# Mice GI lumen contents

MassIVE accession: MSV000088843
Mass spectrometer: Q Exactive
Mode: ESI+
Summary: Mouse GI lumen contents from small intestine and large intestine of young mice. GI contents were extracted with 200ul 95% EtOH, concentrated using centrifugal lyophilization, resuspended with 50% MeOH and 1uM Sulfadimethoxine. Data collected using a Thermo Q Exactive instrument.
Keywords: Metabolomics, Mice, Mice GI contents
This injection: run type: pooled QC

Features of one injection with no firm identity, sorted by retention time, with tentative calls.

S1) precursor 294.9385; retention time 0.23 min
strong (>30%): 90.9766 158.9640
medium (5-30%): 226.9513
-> Reads as inorganic or metal-containing ion. (p = 0.80)

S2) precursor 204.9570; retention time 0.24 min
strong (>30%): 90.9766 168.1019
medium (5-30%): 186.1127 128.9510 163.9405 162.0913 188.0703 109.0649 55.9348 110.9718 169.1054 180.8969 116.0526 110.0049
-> Reads as inorganic or metal-containing ion. A better scan would help confirm this. (p = 0.78)

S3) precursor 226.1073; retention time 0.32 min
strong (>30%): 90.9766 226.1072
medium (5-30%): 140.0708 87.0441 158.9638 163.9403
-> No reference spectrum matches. Formula: undetermined. Low-mass fragments fit 140.0708 C7H10NO2+, 87.0441 C4H7O2+.

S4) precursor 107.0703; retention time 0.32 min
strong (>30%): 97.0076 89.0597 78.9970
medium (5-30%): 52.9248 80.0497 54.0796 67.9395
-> Ion C4H11O3+, likely [M+H]+ of C4H10O3; structure open. Much of the strong signal is not assigned to this ion.

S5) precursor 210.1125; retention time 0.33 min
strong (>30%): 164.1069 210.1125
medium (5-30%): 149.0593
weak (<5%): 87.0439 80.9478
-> Ion C11H16NO3+, likely [M+H]+ of C11H15NO3; structure open. (p = 0.85)

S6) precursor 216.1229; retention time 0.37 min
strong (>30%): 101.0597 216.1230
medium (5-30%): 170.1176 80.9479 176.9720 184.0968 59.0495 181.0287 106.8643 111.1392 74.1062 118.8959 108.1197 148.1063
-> Tentatively 1-(4-methoxy-4-oxobutyl)pyrrolidine-2-carboxylic acid, COC(=O)CCCN1CCCC1C(=O)O (C10H17NO4, [M+H]+). Class: Carboxylic acids and derivatives. (p = 0.62).
Structure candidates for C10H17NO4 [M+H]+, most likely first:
- 0.62 1-(4-methoxy-4-oxobutyl)pyrrolidine-2-carboxylic acid, COC(=O)CCCN1CCCC1C(=O)O
- 0.38 none of these

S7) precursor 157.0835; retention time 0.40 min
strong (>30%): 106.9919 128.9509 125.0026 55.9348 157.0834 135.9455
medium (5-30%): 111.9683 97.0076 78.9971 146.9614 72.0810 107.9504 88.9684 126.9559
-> Best ion formula, uncertain: C6H14NaO3+. This ion alone may not settle the call. Much of the strong signal is not assigned to this ion.

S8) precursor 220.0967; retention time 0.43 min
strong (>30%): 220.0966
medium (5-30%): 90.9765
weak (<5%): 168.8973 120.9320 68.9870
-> Best ion formula, uncertain: C12H14NO3+.

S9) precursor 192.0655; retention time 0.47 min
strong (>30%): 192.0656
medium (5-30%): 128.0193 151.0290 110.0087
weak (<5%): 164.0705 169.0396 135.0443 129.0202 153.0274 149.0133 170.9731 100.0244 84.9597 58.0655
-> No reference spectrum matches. Formula: undetermined. Precursor loses CO to 164.0705.

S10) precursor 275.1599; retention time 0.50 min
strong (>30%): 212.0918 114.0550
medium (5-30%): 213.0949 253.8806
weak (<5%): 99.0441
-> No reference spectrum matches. Formula candidates: C12H23N2O5+, score 0.57. Top candidate: [M+H]+ of C12H22N2O5. Low-mass fragments fit 114.0550 C5H8NO2+.

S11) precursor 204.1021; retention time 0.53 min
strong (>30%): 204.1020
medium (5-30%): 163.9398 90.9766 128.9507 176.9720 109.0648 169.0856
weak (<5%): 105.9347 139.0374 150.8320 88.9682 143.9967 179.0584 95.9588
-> Best ion formula, uncertain: C12H14NO2+. This ion alone may not settle the call.

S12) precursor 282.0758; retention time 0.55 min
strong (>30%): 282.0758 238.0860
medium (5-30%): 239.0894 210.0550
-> Ion C16H12NO4+, likely [M+H]+ of C16H11NO4; structure open. (p = 0.82)

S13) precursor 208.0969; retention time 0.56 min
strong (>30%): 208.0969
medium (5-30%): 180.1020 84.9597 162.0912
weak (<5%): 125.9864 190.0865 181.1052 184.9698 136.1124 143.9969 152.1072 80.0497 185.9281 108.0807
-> Best ion formula, uncertain: C11H14NO3+. The call may need more than this one scan. (p = 0.82)

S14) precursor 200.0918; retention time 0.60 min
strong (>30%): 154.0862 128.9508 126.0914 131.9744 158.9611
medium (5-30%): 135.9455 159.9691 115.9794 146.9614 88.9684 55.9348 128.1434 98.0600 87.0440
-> The ion is C9H14NO4+. A better scan would help confirm this. Much of the strong signal is not assigned to this ion.

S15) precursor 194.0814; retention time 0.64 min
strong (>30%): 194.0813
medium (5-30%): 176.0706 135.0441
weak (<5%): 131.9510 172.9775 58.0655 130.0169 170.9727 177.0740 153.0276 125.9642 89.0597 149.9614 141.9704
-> Best ion formula, uncertain: C10H12NO3+. (p = 0.53)

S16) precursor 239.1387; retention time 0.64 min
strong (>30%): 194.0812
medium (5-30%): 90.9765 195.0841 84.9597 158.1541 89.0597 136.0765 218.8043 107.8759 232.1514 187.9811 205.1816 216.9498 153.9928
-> Best ion formula, uncertain: C12H19N2O3+. The call may need more than this one scan. (p = 0.67)

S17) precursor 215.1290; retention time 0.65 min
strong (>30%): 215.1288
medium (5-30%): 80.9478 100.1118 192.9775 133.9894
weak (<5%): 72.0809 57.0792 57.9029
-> Reads as inorganic or metal-containing ion. A better scan would help confirm this. (p = 0.78)

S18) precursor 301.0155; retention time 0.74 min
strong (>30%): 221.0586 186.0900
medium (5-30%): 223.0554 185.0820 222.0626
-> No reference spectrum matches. Formula candidates: C10H10ClN4O3S+, score 0.22. Precursor loses SO3 to 221.0586.

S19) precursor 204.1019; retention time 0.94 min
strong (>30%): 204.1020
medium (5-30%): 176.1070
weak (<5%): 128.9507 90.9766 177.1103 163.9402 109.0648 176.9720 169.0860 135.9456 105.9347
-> Best ion formula, uncertain: C12H14NO2+. (p = 0.67)

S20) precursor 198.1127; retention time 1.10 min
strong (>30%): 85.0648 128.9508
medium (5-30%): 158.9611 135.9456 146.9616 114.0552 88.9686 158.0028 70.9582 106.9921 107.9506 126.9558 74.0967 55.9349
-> Best ion formula, uncertain: C10H16NO3+. The call may need more than this one scan. Much of the strong signal is not assigned to this ion.

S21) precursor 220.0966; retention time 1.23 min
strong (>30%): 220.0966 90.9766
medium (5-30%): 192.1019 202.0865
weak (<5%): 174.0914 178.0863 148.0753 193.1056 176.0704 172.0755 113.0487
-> Best ion formula, uncertain: C12H14NO3+.

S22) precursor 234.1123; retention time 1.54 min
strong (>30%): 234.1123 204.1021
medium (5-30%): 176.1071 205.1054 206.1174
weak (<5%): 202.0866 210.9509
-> Ion C13H16NO3+, likely [M+H]+ of C13H15NO3; structure open. (p = 0.76)

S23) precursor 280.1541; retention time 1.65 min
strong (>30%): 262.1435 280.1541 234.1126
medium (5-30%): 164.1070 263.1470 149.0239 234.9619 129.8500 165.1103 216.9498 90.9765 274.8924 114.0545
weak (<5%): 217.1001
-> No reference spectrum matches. Formula candidates: C15H22NO4+, score 0.91. Top candidate: [M+H]+ of C15H21NO4. Precursor loses H2O to 262.1435, C2H6O to 234.1126. Low-mass fragments fit 164.1070 C10H14NO+, 114.0545 C5H8NO2+.

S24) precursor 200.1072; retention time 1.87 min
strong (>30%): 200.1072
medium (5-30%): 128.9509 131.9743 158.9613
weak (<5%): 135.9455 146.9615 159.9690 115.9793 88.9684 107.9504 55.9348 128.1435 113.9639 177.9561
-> Reads as inorganic or metal-containing ion. (p = 0.80)

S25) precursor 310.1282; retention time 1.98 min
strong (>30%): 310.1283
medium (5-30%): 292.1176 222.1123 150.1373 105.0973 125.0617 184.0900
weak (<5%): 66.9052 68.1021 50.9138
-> Best ion formula, uncertain: C15H20NO6+.

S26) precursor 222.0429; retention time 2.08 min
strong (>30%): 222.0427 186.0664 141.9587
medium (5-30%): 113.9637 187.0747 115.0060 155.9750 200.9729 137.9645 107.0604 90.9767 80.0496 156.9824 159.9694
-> Best ion formula, uncertain: C10H9ClN3O+.

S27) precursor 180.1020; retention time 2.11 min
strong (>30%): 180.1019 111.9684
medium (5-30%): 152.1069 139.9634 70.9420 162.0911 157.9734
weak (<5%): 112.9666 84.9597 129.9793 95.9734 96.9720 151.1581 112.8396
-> Ion C10H14NO2+, likely [M+H]+ of C10H13NO2; structure open.

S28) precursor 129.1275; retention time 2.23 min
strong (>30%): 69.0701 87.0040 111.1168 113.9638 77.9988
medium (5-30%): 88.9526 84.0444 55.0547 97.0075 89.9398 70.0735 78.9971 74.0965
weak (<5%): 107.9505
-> Ion C8H17O+, likely [M+H]+ of C8H16O; structure open. Much of the strong signal is not assigned to this ion.

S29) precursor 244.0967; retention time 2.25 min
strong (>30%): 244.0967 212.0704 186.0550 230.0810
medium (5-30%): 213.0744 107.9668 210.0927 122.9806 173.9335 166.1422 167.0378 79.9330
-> Best ion formula, uncertain: C14H14NO3+. This ion alone may not settle the call. (p = 0.57)
